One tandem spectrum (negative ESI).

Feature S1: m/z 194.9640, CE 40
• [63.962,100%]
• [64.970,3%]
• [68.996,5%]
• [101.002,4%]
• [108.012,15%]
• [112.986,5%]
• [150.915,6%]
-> Reads as inorganic or metal-containing ion. (p = 0.65). Retention 4.3 min.

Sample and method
Instrument: Thermo Orbitrap Exploris 120
Run type: pooled QC
Run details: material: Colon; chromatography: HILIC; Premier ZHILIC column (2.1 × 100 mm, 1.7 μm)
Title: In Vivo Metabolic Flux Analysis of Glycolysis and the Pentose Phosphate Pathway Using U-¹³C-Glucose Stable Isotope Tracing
